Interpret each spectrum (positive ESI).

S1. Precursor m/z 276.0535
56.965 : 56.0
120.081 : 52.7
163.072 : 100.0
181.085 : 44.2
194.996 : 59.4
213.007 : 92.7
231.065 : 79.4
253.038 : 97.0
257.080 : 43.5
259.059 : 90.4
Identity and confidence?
Reads as metal adduct ion. Confidence 0.65. RT = 130 s

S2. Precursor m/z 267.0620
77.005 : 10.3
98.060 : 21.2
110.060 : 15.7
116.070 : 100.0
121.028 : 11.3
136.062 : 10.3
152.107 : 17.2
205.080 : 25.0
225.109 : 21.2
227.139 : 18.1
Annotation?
Best ion formula, uncertain: C14H12NaO4+. This ion alone may not settle the call. Much of the strong signal is not assigned to this ion. RT = 130 s

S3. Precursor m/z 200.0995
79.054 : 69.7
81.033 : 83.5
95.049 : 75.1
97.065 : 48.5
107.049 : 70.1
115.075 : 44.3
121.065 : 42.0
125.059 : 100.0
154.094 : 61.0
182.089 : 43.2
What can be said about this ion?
Ion C10H15O4+, likely [M+H]+ of C10H14O4; structure open. What was isolated is the M+1 isotope of that ion. Confidence 0.84. RT = 130 s

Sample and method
Species: Alternaria
MS platform: Q Exactive
Preparation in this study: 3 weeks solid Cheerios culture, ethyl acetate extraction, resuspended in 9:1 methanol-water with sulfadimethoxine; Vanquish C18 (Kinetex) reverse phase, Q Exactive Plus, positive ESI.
Time: 3 weeks
Material: fungal culture extract
Method: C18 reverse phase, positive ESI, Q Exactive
Extract: ethyl acetate
Title: Chemical and Genetic Fungal Diversity
